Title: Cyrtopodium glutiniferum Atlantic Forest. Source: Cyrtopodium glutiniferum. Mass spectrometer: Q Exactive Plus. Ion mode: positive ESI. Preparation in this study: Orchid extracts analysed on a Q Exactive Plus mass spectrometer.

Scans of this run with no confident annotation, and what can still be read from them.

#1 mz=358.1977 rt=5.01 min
+++, >30%: 358.198 [C16H28N3O6+ precursor],245.114 [C10H17N2O5+],70.066 [C4H8N+]
++, 5-30%: 246.118,211.145 [C11H19N2O2+],86.097 [C5H12N+]
+, <5%: 196.134 [C11H18NO2+],183.150 [C10H19N2O+],178.123 [C11H16NO+],71.069
Result: Tentatively Ile-Pro-Glu, CCC(C)C(N)C(=O)N1CCCC1C(=O)NC(CCC(=O)O)C(=O)O or a related isomer (C16H27N3O6, [M+H]+). Confidence 0.53.
Candidates for C16H27N3O6 [M+H]+, with the chance of each: Ile-Pro-Glu, CCC(C)C(N)C(=O)N1CCCC1C(=O)NC(CCC(=O)O)C(=O)O (13%); Leu-Pro-Glu, CC(C)CC(N)C(=O)N1CCCC1C(=O)NC(CCC(=O)O)C(=O)O (10%); not listed (77%)

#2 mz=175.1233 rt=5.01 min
+++, >30%: 175.124 [C11H15N2+ precursor],148.112 [C10H14N+ (loss of HCN)],81.034
++, 5-30%: 158.061,149.116,130.066 [C9H8N+ (loss of C2H7N)],120.081 [C8H10N+ (loss of C3H5N)],108.045,80.050 [C5H6N+ (loss of C6H9N)]
+, <5%: 134.061,94.066 [C6H8N+ (loss of C5H7N)]
Result: Likely formula C11H14N2 ([M+H]+, ion C11H15N2+). This scan alone may not settle the call. Confidence 0.72.

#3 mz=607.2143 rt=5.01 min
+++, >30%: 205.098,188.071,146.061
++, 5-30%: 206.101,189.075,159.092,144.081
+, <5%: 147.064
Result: Fragments with one fitting formula: 146.061 C9H8NO+, 144.081 C10H10N+. No confident formula. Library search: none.

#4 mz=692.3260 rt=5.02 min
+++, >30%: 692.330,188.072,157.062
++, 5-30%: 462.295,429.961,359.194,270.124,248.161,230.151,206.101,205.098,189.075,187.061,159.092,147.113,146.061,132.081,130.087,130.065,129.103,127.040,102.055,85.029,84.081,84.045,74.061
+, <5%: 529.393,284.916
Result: Fragments with one fitting formula: 159.092 C10H11N2+, 157.062 C6H9N2O3+, 147.113 C6H15N2O2+, 132.081 C9H10N+, 130.087 C6H12NO2+, 130.065 C9H8N+, 129.103 C6H13N2O+, 127.040 C6H7O3+, 102.055 C4H8NO2+, 85.029 C4H5O2+, 84.081 C5H10N+, 84.045 C4H6NO+, 74.061 C3H8NO+. Often a marker: 159.092 (tryptophan immonium), 130.065 (indole methylene), 84.081 (lysine or pipecolate immonium); isomers are possible. No confident formula. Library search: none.

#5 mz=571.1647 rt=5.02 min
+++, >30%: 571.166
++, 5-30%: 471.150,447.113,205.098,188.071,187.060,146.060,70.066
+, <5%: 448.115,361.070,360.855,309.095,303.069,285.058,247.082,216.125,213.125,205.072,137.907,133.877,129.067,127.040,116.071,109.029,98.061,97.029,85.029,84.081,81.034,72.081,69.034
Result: Fragments with one fitting formula: 146.060 C9H8NO+, 129.067 C5H9N2O2+, 127.040 C6H7O3+, 116.071 C5H10NO2+, 109.029 C6H5O2+, 98.061 C5H8NO+, 97.029 C5H5O2+, 85.029 C4H5O2+, 84.081 C5H10N+, 81.034 C5H5O+, 72.081 C4H10N+, 70.066 C4H8N+, 69.034 C4H5O+. Often a marker: 70.066 (proline immonium); isomers are possible. No confident formula. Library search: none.

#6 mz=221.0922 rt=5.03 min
+++, >30%: 221.094 [C11H13N2O3+ precursor],204.067 [C11H10NO3+ (loss of NH3)],176.071 [C10H10NO2+ (loss of CH3NO)],175.087 [C10H11N2O+ (loss of CH2O2)],158.060 [C10H8NO+ (loss of CH5NO2)],130.066 [C9H8N+ (loss of C2H5NO3)]
++, 5-30%: 204.101,203.085,194.082 [C10H12NO3+ (loss of HCN)],178.123,176.107,176.090,163.040 [C9H7O3+ (loss of C2H6N2)],162.103,161.072 [C9H9N2O+ (loss of C2H4O2)],161.060 [C10H9O2+ (loss of CH4N2O)],158.097,157.076 [C10H9N2+ (loss of CH2O2 + H2O)],148.076 [C9H10NO+ (loss of C2H3NO2)],138.055 [C7H8NO2+ (loss of C4H5NO)],137.060 [C8H9O2+ (loss of C3H4N2O)],136.076 [C8H10NO+ (loss of C3H3NO2)],135.045 [C8H7O2+ (loss of C3H6N2O)],133.065 [C9H9O+ (loss of C2H4N2O2)],132.045 [C8H6NO+ (loss of C3H7NO2)],126.055 [C6H8NO2+ (loss of C5H5NO)],121.065 [C8H9O+],119.050 [C8H7O+],107.050 [C7H7O+],105.070 [C8H9+],97.029 [C5H5O2+],91.055 [C7H7+],85.029 [C4H5O2+],81.034 [C5H5O+],69.034 [C4H5O+],58.066 [C3H8N+]
Result: [M+H]+ of C11H12N2O3; best candidate, uncertain: Oxindolylalanine, NC(CC1C(=O)Nc2ccccc21)C(=O)O. Confidence 0.64.
Candidates for C11H12N2O3 [M+H]+, with the chance of each: Oxindolylalanine, NC(CC1C(=O)Nc2ccccc21)C(=O)O (64%); 5-hydroxy-l-tryptophan, NC(Cc1c[nH]c2ccc(O)cc12)C(=O)O (8%); not listed (28%)

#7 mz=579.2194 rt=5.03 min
+++, >30%: 205.098 [C11H13N2O2+],188.071 [C11H10NO2+],146.061 [C9H8NO+]
++, 5-30%: 407.232,213.124 [C10H17N2O3+],189.074,144.082 [C10H10N+],84.081 [C5H10N+],84.045 [C4H6NO+],70.066 [C4H8N+]
+, <5%: 206.101,118.066 [C8H8N+],98.061 [C5H8NO+],86.097 [C5H12N+]
Result: Best ion formula, uncertain: C27H35N2O12+. Confidence 0.57.

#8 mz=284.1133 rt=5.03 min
+++, >30%: 266.139,105.071 [C8H9+],103.040 [C4H7O3+]
++, 5-30%: 284.114 [C13H18NO6+ precursor],267.142,267.107,266.104 [C13H16NO5+ (loss of H2O)],248.129,238.144,221.102,211.097,206.082 [C11H12NO3+ (loss of C2H6O3)],196.098 [C10H14NO3+ (loss of C3H4O3)],179.083,161.060 [C10H9O2+],153.055 [C8H9O3+],140.071 [C7H10NO2+],137.060 [C8H9O2+],134.097 [C9H12N+],133.065 [C9H9O+],123.044 [C7H7O2+],107.050 [C7H7O+],103.076 [C5H11O2+],97.029 [C5H5O2+],89.060 [C4H9O2+],87.045 [C4H7O2+],86.097 [C5H12N+],81.034 [C5H5O+]
+, <5%: 167.071 [C9H11O3+]
Result: Best ion formula, uncertain: C13H18NO6+. Confidence 0.77.

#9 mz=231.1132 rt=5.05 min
+++, >30%: 86.097,70.066 [C4H8N+]
++, 5-30%: 231.114 [C13H15N2O2+ precursor],215.092,214.143,214.052,213.139,213.066,188.071 [C11H10NO2+ (loss of C2H5N)],186.115,186.091,186.056 [C11H8NO2+ (loss of C2H7N)],174.128,160.076 [C10H10NO+ (loss of C3H5NO)],158.096 [C11H12N+ (loss of C2H3NO2)],158.061 [C10H8NO+ (loss of C3H7NO)],146.060 [C9H8NO+ (loss of C4H7NO)],145.084,144.081 [C10H10N+ (loss of C3H5NO2)],130.066 [C9H8N+],127.039,114.092,109.029 [C6H5O2+],99.044 [C5H7O2+],97.029 [C5H5O2+],93.070 [C7H9+],86.061 [C4H8NO+],85.029 [C4H5O2+],81.034 [C5H5O+],72.082 [C4H10N+],71.069,69.071 [C5H9+],69.034 [C4H5O+]
+, <5%: 141.127,121.065 [C8H9O+],113.060 [C6H9O2+]
Result: Best ion formula, uncertain: C13H15N2O2+. This scan alone may not settle the call. Confidence 0.89.

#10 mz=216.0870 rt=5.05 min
+++, >30%: 170.082 [C8H12NO3+ (loss of CH2O2)],152.071 [C8H10NO2+ (loss of CH2O2 + H2O)],110.024 [C5H4NO2+],98.024 [C4H4NO2+],72.082 [C4H10N+]
++, 5-30%: 216.087 [C9H14NO5+ precursor],199.087,198.076 [C9H12NO4+ (loss of H2O)],188.092 [C8H14NO4+ (loss of CO)],171.083,153.075,142.087 [C7H12NO2+ (loss of C2H2O3)],128.071 [C6H10NO2+ (loss of C3H4O3)],124.076 [C7H10NO+ (loss of C2H4O4)],116.035 [C4H6NO3+],101.060 [C5H9O2+],84.081 [C5H10N+],81.034 [C5H5O+],55.055 [C4H7+]
+, <5%: 83.050 [C5H7O+]
Result: [M+H-H2O]+ of C9H15NO6; best candidate, uncertain: CC(C)C(NC(=O)C(O)CC(=O)O)C(=O)O. Confidence 0.52.
Candidates, with the chance of each: CC(C)C(NC(=O)C(O)CC(=O)O)C(=O)O as [M+H-H2O]+ (52%); CC(C)C(NC(=O)CC(O)C(=O)O)C(=O)O as [M+H-H2O]+ (11%); 2-[[(Z)-3-carboxyprop-2-enoyl]amino]-3-methylbutanoic acid, CC(C)C(NC(=O)C=CC(=O)O)C(=O)O as [M+H]+ (4%); not listed (33%)

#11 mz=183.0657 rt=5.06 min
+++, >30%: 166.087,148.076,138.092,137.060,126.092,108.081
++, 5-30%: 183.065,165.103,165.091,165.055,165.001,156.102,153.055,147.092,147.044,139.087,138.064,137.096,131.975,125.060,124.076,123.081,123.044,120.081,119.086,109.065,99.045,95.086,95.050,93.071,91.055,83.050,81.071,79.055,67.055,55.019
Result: Precursor loses H2O to 165.055, 2 H2O to 147.044, CH2O2 to 137.060, C2H4O2 to 123.044. Fragments with one fitting formula: 153.055 C8H9O3+, 148.076 C9H10NO+, 125.060 C7H9O2+, 123.081 C8H11O+, 123.044 C7H7O2+, 120.081 C8H10N+, 109.065 C7H9O+, 99.045 C5H7O2+, 95.086 C7H11+, 95.050 C6H7O+, 93.071 C7H9+, 91.055 C7H7+, 81.071 C6H9+, 79.055 C6H7+. Often a marker: 120.081 (phenylalanine immonium); isomers are possible. No confident formula. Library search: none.

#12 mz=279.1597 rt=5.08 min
+++, >30%: 149.024 [C8H5O3+]
++, 5-30%: 233.978,164.094,150.027,127.039 [C6H7O3+],109.029 [C6H5O2+],97.029 [C5H5O2+],86.097,57.071 [C4H9+]
+, <5%: 262.108,261.098,167.034 [C8H7O4+],107.049 [C7H7O+],84.081,70.066
Result: Likely formula C16H22O4 ([M+H]+, ion C16H23O4+). Likely class: Benzene and substituted derivatives. Confidence 0.86.
Candidates for C16H22O4 [M+H]+, with the chance of each: Octyl hydrogen phthalate, CCCCCCCCOC(=O)c1ccccc1C(=O)O (7%); Diisobutyl phthalate, CC(C)COC(=O)c1ccccc1C(=O)OCC(C)C (7%); Dibutyl phthalate, CCCCOC(=O)c1ccccc1C(=O)OCCCC (5%); not listed (81%)

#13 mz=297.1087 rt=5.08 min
+++, >30%: 262.072 [C13H12NO5+ (loss of H2O + NH3)],244.061 [C13H10NO4+ (loss of 2 H2O + NH3)],237.088 [C11H13N2O4+ (loss of C2H4O2)],234.076,220.061 [C11H10NO4+ (loss of C2H7NO2)],194.082 [C10H12NO3+],192.066,137.060 [C8H9O2+]
++, 5-30%: 280.155,280.120,280.083 [C13H14NO6+ (loss of NH3)],279.135,263.075,262.103,256.080,251.114,238.092,233.129,221.064,219.077 [C11H11N2O3+ (loss of C2H6O3)],207.089,188.071 [C11H10NO2+],164.071 [C9H10NO2+],152.082,148.076 [C9H10NO+],134.045 [C4H8NO4+],120.081 [C8H10N+],107.050 [C7H7O+],105.070 [C8H9+],103.040 [C4H7O3+],98.061 [C5H8NO+],87.044 [C4H7O2+],84.081 [C5H10N+],81.034 [C5H5O+],72.081 [C4H10N+],70.066 [C4H8N+]
Result: Likely formula C13H16N2O6 ([M+H]+, ion C13H17N2O6+). Likely class: Carboxylic acids and derivatives. Confidence 0.85.
Candidates for C13H16N2O6 [M+H]+, with the chance of each: NC(=O)CC(NC(Cc1ccc(O)cc1)C(=O)O)C(=O)O (13%); not listed (87%)

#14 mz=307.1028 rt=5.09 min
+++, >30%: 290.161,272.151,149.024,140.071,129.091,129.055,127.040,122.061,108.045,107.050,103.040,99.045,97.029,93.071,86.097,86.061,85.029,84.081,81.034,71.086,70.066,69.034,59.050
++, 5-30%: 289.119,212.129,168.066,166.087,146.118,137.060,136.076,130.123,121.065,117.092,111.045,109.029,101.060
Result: Precursor loses C6H12O6 to 127.040. Fragments with one fitting formula: 140.071 C7H10NO2+, 136.076 C8H10NO+, 129.091 C7H13O2+, 129.055 C6H9O3+, 127.040 C6H7O3+, 122.061 C7H8NO+, 117.092 C6H13O2+, 111.045 C6H7O2+, 109.029 C6H5O2+, 108.045 C6H6NO+, 107.050 C7H7O+, 103.040 C4H7O3+, 101.060 C5H9O2+, 99.045 C5H7O2+, 97.029 C5H5O2+, 93.071 C7H9+, 86.097 C5H12N+, 86.061 C4H8NO+, 85.029 C4H5O2+, 84.081 C5H10N+, 81.034 C5H5O+, 71.086 C5H11+, 70.066 C4H8N+, 69.034 C4H5O+. Often a marker: 136.076 (tyrosine immonium), 86.097 (leucine or isoleucine immonium), 84.081 (lysine or pipecolate immonium); isomers are possible. No confident formula. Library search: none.

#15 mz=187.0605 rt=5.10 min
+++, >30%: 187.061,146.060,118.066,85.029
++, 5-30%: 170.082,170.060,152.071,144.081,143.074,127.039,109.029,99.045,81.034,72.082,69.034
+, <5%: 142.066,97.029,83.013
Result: Ion formula C8H11O5+; adduct and structure open. This scan alone may not settle the call. Much of the strong signal is not assigned to this ion.

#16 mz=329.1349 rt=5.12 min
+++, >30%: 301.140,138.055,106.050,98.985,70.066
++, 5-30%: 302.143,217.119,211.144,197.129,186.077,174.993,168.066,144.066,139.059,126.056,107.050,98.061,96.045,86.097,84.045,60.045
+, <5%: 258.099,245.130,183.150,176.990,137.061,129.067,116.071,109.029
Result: Precursor loses CO to 301.140, C8H13NO5 to 126.056. Fragments with one fitting formula: 168.066 C8H10NO3+, 144.066 C6H10NO3+, 138.055 C7H8NO2+, 126.056 C6H8NO2+, 107.050 C7H7O+, 106.050 C3H8NO3+, 98.061 C5H8NO+, 96.045 C5H6NO+, 86.097 C5H12N+, 84.045 C4H6NO+, 70.066 C4H8N+. Often a marker: 86.097 (leucine or isoleucine immonium), 84.045 (glutamate or glutamine fragment), 70.066 (proline immonium); isomers are possible. No confident formula. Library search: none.
